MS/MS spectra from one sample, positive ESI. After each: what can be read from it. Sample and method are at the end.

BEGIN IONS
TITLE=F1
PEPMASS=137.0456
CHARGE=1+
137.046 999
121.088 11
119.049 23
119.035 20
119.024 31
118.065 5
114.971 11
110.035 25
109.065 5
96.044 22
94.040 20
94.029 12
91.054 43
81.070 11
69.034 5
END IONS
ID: Precursor loses H2O to 119.035, HCN to 110.035, HNCO to 94.040. Fragment formulas: 119.035 C5H3N4+, 110.035 C4H4N3O+, 94.040 C4H4N3+. Ion formula C5H5N4O+; adduct and structure open. RT = 0.5 min

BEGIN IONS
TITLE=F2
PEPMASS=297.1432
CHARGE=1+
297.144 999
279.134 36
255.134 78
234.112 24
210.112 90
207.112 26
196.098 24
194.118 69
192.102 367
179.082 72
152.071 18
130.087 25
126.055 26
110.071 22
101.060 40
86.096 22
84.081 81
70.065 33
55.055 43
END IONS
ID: Precursor loses C2H2O to 255.134. Ion C14H21N2O5+, likely [M+H]+ of C14H20N2O5; structure open. Class: Carboxylic acids and derivatives. This scan alone may not settle the call. Confidence 0.88. RT = 0.5 min.
Structure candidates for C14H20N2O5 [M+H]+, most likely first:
CC(=O)NC(CCCCn1cc(O)c(=O)cc1C)C(=O)O (in silico), p=0.06
CC(=O)NC(CCCCn1ccc(=O)c(O)c1C)C(=O)O (in silico), p=0.04
CC(=O)NC(CCCCNCC(=O)c1ccco1)C(=O)O (in silico), p=0.03
other, p=0.87

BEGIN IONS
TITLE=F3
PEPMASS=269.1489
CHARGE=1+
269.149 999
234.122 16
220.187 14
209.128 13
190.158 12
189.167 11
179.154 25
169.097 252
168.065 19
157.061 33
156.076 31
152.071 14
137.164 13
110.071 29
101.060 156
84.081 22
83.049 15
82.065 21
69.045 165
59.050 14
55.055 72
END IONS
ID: Best ion formula, uncertain: C13H21N2O4+. Another ion of the same compound would help confirm this. Confidence 0.86. RT = 0.5 min

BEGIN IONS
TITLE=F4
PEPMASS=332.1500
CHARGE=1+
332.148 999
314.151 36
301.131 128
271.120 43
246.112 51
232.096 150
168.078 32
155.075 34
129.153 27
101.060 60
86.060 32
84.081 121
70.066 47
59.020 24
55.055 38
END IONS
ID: Best ion formula, uncertain: C18H22NO5+. This scan alone may not settle the call. Confidence 0.72. RT = 0.6 min.
Structure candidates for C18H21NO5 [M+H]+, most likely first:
Undulatine, COc1c2c(cc3c1OCO3)C13CCN(C2)C1CC(OC)C1OC13, p=0.22
COc1c2c(cc3c1C14CCN(C3)C1CC(OC)C1OC14)OCO2, p=0.04
other, p=0.74

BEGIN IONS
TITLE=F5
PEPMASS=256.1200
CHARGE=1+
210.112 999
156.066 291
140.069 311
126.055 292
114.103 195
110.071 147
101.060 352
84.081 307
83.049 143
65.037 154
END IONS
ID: Low-mass fragments fit 156.066 C7H10NO3+, 126.055 C6H8NO2+, 114.103 C5H12N3+, 110.071 C5H8N3+, 84.081 C5H10N+. Formula: undetermined. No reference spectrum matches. RT = 0.6 min

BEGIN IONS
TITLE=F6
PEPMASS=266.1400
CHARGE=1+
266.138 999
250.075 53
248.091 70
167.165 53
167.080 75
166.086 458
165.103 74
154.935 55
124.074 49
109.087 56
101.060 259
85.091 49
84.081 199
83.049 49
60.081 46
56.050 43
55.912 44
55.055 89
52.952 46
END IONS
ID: Best ion formula, uncertain: C15H16N5+. This scan alone may not settle the call. RT = 0.6 min

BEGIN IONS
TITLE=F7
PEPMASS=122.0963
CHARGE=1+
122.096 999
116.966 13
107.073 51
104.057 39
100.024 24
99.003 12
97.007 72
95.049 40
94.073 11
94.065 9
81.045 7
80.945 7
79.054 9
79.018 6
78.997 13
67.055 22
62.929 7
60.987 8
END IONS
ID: Precursor loses C2H4 to 94.065. Fragment formulas: 94.065 C6H8N+, 79.054 C6H7+, 67.055 C5H7+. Best ion formula, uncertain: C8H12N+. RT = 0.6 min

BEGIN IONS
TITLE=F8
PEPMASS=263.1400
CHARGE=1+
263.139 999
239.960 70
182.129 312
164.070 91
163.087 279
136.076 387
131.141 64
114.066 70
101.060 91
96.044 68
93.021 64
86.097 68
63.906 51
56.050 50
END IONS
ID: Best ion formula, uncertain: C14H19N2O3+. This scan alone may not settle the call. Confidence 0.86. RT = 0.6 min

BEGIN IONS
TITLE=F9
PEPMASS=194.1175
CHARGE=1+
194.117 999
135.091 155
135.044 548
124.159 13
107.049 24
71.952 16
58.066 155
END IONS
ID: Precursor loses C3H9N to 135.044. Assigned ions: 135.044 C8H7O2+, 58.066 C3H8N+. [M]+ of C11H16NO2; best candidate, uncertain: (4-carboxyphenyl)methyl-trimethylazanium, C[N+](C)(C)Cc1ccc(C(=O)O)cc1. Confidence 0.56. RT = 0.6 min.
Structure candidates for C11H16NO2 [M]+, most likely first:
(4-carboxyphenyl)methyl-trimethylazanium, C[N+](C)(C)Cc1ccc(C(=O)O)cc1, p=0.56
(3-carboxyphenyl)methyl-trimethylazanium, C[N+](C)(C)Cc1cccc(C(=O)O)c1, p=0.06
other, p=0.38

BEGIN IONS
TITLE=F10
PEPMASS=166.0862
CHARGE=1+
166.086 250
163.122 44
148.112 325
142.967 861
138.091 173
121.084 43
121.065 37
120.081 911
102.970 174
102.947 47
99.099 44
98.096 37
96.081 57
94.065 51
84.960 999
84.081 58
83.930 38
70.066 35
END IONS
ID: Precursor loses CO to 138.091, CH2O2 to 120.081. Assigned ions: 138.091 C8H12NO+, 120.081 C8H10N+. Ion formula C9H12NO2+; adduct and structure open. Some main peaks are unassigned, so the spectrum may be mixed. RT = 0.7 min

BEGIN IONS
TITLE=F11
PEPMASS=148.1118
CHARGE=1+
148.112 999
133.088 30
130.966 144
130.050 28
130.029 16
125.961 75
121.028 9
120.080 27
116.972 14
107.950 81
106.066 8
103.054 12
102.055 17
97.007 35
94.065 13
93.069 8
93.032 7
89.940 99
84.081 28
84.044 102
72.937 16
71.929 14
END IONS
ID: Precursor loses C2H4 to 120.080. Best ion formula, uncertain: C10H14N+. Another ion of the same compound would help confirm this. RT = 0.7 min

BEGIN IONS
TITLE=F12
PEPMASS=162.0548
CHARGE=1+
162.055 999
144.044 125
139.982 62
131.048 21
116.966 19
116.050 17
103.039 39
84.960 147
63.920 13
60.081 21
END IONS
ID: Precursor loses H2O to 144.044, CH2O2 to 116.050. Assigned ions: 144.044 C9H6NO+, 116.050 C8H6N+. Ion formula C9H8NO2+; adduct and structure open. RT = 0.7 min

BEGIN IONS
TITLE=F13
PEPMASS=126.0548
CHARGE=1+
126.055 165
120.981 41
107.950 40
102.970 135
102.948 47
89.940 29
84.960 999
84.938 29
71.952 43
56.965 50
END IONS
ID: Ion formula C6H8NO2+; adduct and structure open. This scan alone may not settle the call. Some main peaks are unassigned, so the spectrum may be mixed. RT = 0.7 min

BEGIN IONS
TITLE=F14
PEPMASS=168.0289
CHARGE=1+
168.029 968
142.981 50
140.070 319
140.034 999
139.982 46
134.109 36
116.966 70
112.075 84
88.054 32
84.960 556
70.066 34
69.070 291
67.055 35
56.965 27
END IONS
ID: Precursor loses CO to 140.034. Ion formula C7H6NO4+; adduct and structure open. This scan alone may not settle the call. RT = 0.7 min

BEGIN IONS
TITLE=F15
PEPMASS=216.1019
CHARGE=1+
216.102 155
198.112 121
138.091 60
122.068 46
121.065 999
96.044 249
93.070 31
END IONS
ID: Fragments: 121.065 C8H9O+, 96.044 C5H6NO+. Best ion formula, uncertain: C13H14NO2+. Confidence 0.88. RT = 0.7 min

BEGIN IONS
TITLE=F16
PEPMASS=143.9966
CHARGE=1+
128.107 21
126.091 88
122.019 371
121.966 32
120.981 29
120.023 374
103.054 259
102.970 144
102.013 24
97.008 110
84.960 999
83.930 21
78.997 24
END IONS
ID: Reads as inorganic or metal-containing ion. This scan alone may not settle the call. Confidence 0.78. RT = 0.7 min

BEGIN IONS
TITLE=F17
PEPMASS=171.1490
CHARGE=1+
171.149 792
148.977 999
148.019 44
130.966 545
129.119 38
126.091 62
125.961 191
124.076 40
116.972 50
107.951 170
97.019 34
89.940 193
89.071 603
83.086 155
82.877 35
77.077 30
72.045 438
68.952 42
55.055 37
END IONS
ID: Peaks explained: 89.071 C3H9N2O+, 83.086 C6H11+, 72.045 C3H6NO+. Best ion formula, uncertain: C9H19N2O+. RT = 0.7 min

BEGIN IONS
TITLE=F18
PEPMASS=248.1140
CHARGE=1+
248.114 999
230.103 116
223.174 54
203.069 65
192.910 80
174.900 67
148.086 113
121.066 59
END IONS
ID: Precursor loses H2O to 230.103. Ion C11H14N5O2+, likely [M+H]+ of C11H13N5O2; structure open. This scan alone may not settle the call. Confidence 0.71. RT = 0.8 min

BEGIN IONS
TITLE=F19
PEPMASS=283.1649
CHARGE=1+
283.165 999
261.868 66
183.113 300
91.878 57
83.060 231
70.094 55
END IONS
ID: Best ion formula, uncertain: C14H23N2O4+. This scan alone may not settle the call. Confidence 0.78. RT = 0.8 min

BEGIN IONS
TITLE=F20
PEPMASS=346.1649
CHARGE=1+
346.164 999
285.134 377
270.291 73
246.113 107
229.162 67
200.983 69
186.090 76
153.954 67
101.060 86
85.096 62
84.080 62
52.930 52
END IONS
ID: Best ion formula, uncertain: C19H24NO5+. This scan alone may not settle the call. Confidence 0.79. RT = 0.8 min

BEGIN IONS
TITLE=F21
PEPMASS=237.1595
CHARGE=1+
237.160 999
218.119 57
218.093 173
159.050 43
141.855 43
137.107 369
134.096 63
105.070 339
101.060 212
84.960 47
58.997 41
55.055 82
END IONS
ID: Ion formula C13H21N2O2+; adduct and structure open. This scan alone may not settle the call. Confidence 0.96. RT = 0.9 min

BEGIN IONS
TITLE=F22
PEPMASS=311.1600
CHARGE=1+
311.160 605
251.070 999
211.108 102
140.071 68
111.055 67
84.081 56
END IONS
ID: Ion formula C15H23N2O5+; adduct and structure open. This scan alone may not settle the call. Some main peaks are unassigned, so the spectrum may be mixed. RT = 0.9 min

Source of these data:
Organism: Rattus norvegicus
Instrument: Q Exactive
Preparation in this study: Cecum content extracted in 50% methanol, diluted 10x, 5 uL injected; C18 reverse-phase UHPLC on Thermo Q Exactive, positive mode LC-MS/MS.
Extract: 50% MeOH
Method: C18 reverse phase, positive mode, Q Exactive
Setting: site MI
Material: cecum
Title: CMI - SEED - Cecum Metabolomics
